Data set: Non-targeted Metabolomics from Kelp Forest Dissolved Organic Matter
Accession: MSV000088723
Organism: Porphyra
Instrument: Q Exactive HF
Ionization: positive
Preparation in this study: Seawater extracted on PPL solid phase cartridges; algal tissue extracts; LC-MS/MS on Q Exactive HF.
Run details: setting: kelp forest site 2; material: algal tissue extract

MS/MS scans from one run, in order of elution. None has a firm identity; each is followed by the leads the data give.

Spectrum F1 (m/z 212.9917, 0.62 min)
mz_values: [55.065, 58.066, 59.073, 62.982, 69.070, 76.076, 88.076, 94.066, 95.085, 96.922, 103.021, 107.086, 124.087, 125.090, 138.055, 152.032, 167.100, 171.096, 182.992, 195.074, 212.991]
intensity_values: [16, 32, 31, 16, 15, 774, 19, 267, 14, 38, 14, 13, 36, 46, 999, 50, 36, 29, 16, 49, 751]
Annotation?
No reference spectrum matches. No confident formula.

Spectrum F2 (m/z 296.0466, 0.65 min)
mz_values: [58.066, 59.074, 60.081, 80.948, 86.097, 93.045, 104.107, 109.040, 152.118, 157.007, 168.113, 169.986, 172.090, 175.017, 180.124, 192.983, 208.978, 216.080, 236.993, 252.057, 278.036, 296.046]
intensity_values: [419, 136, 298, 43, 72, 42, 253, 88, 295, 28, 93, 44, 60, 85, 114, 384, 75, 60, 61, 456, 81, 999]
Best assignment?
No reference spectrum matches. Candidate ion formulas, none certain: C8H15N3O5PS+ (68% of fragment height); C9H15ClN3O4S+ (72% of fragment height). Neutral losses: H2O to 278.036, CO2 to 252.057. By mass alone: 109.040 C5H5N2O+, 93.045 C5H5N2+, 86.097 C5H12N+, 60.081 C3H10N+, 58.066 C3H8N+.

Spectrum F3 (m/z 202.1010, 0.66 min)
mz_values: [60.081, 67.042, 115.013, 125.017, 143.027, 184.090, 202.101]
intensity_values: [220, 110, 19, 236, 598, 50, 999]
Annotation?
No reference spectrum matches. Candidate ion formulas, none certain: C8H16N3OS+ (85% of fragment height). The first would be C8H15N3OS as [M+H]+. Under C8H16N3OS+: main product ions: 184.090 C8H14N3S+, 143.027 C5H7N2OS+, 125.017 C5H5N2S+, 60.081 C3H10N+. Neutral losses: C3H9N to 143.027.

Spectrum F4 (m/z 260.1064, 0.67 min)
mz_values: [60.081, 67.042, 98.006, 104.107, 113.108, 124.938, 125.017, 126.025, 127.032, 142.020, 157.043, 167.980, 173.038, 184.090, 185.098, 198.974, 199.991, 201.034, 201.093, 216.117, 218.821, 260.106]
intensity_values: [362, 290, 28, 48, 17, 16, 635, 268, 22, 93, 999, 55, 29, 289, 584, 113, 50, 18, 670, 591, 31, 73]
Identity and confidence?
C10H18N3O3S+; most likely C10H17N3O3S as [M+H]+. No structure assigned. (p = 0.82).
Assigned peaks: m/z 260.106 C10H18N3O3S+ precursor | m/z 216.117 C9H18N3OS+ (CO2 lost) | m/z 184.090 C8H14N3S+ (C2H4O3 lost) | m/z 157.043 C6H9N2OS+ | m/z 126.025 C5H6N2S+• | m/z 125.017 C5H5N2S+ | m/z 104.107 C5H14NO+ | m/z 60.081 C3H10N+

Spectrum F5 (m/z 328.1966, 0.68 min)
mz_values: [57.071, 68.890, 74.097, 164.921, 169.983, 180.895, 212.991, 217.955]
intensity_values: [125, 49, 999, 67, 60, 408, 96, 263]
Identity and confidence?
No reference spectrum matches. No confident formula. By mass alone: 74.097 C4H12N+, 57.071 C4H9+.

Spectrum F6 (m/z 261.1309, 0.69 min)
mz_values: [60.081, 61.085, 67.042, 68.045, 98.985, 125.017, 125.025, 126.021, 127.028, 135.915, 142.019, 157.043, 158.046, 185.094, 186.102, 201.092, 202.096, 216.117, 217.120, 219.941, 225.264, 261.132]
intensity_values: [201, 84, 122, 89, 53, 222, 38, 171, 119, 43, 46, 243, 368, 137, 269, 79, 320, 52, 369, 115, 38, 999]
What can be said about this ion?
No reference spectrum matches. No confident formula. By mass alone: 60.081 C3H10N+.

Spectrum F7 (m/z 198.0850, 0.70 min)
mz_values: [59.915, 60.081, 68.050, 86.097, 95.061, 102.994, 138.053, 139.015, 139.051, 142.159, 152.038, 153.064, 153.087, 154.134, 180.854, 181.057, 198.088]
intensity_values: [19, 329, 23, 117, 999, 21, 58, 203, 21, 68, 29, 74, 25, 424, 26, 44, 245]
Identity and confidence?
[M+Na]+ of C6H13N3O3, probably Citrulline, NC(=O)NCCCC(N)C(=O)O. This scan alone may not settle the call. (p = 0.81).
Chance of each structure for C6H13N3O3 [M+Na]+: 0.81 Citrulline, NC(=O)NCCCC(N)C(=O)O | 0.19 not listed
Assigned peaks: m/z 198.088 C6H13N3NaO3+ precursor | m/z 153.064 C5H10N2NaO2+ (CH3NO lost) | m/z 138.053 C5H9NNaO2+ (CH4N2O lost) | m/z 95.061 C5H7N2+ | m/z 86.097 C5H12N+ | m/z 60.081 C3H10N+

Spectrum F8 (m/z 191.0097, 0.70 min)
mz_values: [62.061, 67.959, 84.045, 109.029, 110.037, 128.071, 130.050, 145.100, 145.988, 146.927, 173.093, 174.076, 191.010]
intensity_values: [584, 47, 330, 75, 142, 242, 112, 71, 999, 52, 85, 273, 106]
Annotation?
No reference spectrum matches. No confident formula. Neutral losses: CH3NO to 145.988. By mass alone: 109.029 C6H5O2+.

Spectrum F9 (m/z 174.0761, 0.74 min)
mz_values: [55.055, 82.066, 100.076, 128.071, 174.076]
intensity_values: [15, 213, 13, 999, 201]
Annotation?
C7H12NO4+; most likely C7H11NO4 as [M+H]+. No structure assigned. Class: Carboxylic acids and derivatives. (p = 0.85).
Assigned peaks: m/z 174.076 C7H12NO4+ precursor | m/z 128.071 C6H10NO2+ (CH2O2 lost) | m/z 82.066 C5H8N+ (C2H4O4 lost)

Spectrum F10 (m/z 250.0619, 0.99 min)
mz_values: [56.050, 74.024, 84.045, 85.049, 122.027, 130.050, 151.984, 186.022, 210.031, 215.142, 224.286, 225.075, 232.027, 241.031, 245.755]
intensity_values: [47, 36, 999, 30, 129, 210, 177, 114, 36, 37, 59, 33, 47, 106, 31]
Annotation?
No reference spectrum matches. No confident formula. By mass alone: 84.045 C4H6NO+.

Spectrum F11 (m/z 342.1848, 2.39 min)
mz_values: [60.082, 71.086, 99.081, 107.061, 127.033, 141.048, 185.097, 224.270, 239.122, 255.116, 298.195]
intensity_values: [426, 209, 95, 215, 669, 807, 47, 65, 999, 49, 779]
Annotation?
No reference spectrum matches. Candidate ion formulas, none certain: C16H28N3O3S+ (96% of fragment height). The first would be C16H27N3O3S as [M+H]+. Under C16H28N3O3S+: fragments: 298.195 C15H28N3OS+, 255.116 C12H19N2O2S+, 239.122 C12H19N2OS+, 185.097 C13H13O+, 141.048 C6H9N2S+, 127.033 C5H7N2S+, 107.061 C6H7N2+, 99.081 C6H11O+, 71.086 C5H11+, 60.082 C3H10N+. Neutral losses: CO2 to 298.195.

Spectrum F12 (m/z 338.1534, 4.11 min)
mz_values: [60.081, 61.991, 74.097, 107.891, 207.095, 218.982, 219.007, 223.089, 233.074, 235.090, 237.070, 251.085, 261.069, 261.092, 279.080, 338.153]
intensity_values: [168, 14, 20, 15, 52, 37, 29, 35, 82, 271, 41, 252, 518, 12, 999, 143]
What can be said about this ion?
Tentative composition C16H24N3O3S+. (p = 0.64).
Assigned peaks: m/z 338.153 C16H24N3O3S+ precursor | m/z 279.080 C13H15N2O3S+ (C3H9N lost) | m/z 261.069 C13H13N2O2S+ (C3H11NO lost) | m/z 237.070 C11H13N2O2S+ | m/z 235.090 C12H15N2OS+ | m/z 233.074 C12H13N2OS+ | m/z 207.095 C11H15N2S+ | m/z 60.081 C3H10N+

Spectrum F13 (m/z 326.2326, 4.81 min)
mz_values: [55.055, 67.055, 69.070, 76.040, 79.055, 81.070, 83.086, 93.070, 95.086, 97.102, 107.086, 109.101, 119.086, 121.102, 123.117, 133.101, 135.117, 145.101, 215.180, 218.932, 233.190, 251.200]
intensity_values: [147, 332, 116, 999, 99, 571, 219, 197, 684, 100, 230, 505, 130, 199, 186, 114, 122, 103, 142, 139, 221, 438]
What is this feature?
A weak lead: FA 16:2;O amide of glycine, C18H31NO4, [M+H]+. (p = 0.69).
Assigned peaks: m/z 251.200 C16H27O2+ (C2H5NO2 lost) | m/z 215.180 C16H23+ | m/z 145.101 C11H13+ | m/z 135.117 C10H15+ | m/z 133.101 C10H13+ | m/z 123.117 C9H15+ | m/z 121.102 C9H13+ | m/z 119.086 C9H11+ | m/z 109.101 C8H13+ | m/z 107.086 C8H11+ | m/z 97.102 C7H13+ | m/z 95.086 C7H11+ | m/z 93.070 C7H9+ | m/z 83.086 C6H11+ | m/z 81.070 C6H9+ | m/z 79.055 C6H7+ | m/z 76.040 C2H6NO2+ | m/z 69.070 C5H9+ | m/z 67.055 C5H7+ | m/z 55.055 C4H7+

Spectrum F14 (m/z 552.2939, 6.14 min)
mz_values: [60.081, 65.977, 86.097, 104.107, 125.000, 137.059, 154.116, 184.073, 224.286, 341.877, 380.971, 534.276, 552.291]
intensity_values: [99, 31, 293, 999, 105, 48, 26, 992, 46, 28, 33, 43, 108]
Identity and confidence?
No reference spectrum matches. No confident formula. By mass alone: 104.107 C5H14NO+, 86.097 C5H12N+, 60.081 C3H10N+.

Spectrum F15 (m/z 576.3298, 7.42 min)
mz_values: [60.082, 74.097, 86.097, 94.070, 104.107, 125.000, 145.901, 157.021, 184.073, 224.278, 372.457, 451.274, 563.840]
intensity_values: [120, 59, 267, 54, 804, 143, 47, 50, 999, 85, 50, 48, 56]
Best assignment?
C28H51NO9P+; most likely C28H50NO9P as [M+H]+. No structure assigned. (p = 0.96).
Assigned peaks: m/z 184.073 C5H15NO4P+ | m/z 125.000 C2H6O4P+ | m/z 104.107 C5H14NO+ | m/z 86.097 C5H12N+ | m/z 74.097 C4H12N+ | m/z 60.082 C3H10N+

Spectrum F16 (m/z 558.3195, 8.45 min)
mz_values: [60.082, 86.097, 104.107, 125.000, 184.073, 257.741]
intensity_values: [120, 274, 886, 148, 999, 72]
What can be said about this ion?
A weak lead: LPC 20:5;O, C28H48NO8P, [M+H]+. (p = 0.67).
Assigned peaks: m/z 184.073 C5H15NO4P+ | m/z 125.000 C2H6O4P+ | m/z 104.107 C5H14NO+ | m/z 86.097 C5H12N+ | m/z 60.082 C3H10N+

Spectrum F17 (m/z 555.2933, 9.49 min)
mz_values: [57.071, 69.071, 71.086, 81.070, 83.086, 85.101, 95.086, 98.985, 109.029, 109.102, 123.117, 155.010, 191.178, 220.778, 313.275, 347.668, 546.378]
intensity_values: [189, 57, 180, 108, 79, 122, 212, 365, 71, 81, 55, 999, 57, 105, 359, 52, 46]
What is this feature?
Probably LPI 16:0, C25H49O12P, as [M+H-H2O]+. (p = 0.80).
Assigned peaks: m/z 313.275 C19H37O3+ | m/z 155.010 C3H8O5P+ | m/z 123.117 C9H15+ | m/z 109.102 C8H13+ | m/z 109.029 C6H5O2+ | m/z 98.985 H4O4P+ | m/z 95.086 C7H11+ | m/z 85.101 C6H13+ | m/z 83.086 C6H11+ | m/z 81.070 C6H9+ | m/z 71.086 C5H11+ | m/z 69.071 C5H9+ | m/z 57.071 C4H9+

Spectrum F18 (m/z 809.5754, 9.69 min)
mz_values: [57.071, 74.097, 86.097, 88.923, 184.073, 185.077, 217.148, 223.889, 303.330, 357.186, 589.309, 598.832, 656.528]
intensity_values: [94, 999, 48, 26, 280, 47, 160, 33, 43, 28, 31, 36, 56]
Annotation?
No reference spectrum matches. No confident formula. By mass alone: 74.097 C4H12N+, 57.071 C4H9+.

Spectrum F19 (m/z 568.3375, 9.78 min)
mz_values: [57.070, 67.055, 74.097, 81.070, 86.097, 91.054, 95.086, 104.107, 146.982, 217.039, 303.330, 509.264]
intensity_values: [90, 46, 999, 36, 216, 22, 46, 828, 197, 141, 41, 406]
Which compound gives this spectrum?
Tentative composition C28H52NNaO7P+. (p = 0.54).
Assigned peaks: m/z 146.982 C2H5NaO4P+ | m/z 104.107 C5H14NO+ | m/z 95.086 C7H11+ | m/z 86.097 C5H12N+ | m/z 74.097 C4H12N+ | m/z 67.055 C5H7+ | m/z 57.070 C4H9+

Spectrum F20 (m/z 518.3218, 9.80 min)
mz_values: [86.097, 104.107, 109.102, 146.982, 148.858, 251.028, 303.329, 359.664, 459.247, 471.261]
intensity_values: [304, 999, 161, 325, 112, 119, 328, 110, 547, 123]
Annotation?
A weak lead: LPC 16:0, C24H50NO7P, [M+Na]+. (p = 0.70).
Assigned peaks: m/z 146.982 C2H5NaO4P+ | m/z 109.102 C8H13+ | m/z 104.107 C5H14NO+ | m/z 86.097 C5H12N+

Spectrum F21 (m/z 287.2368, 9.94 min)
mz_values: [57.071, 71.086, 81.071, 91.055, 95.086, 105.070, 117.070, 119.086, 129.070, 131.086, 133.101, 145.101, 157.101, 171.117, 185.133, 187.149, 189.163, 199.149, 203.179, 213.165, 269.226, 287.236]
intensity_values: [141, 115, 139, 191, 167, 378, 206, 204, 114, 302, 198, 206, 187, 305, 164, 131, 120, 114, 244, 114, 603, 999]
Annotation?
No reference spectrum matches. No confident formula. By mass alone: 157.101 C12H13+, 145.101 C11H13+, 133.101 C10H13+, 131.086 C10H11+, 129.070 C10H9+, 119.086 C9H11+, 117.070 C9H9+, 105.070 C8H9+, 95.086 C7H11+, 91.055 C7H7+, 81.071 C6H9+, 71.086 C5H11+.

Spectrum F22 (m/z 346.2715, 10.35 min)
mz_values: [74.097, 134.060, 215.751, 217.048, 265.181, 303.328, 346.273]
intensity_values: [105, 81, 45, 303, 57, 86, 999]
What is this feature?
Composition C20H37NNaO2+; not identified further. Another ion of the same compound would help confirm this.
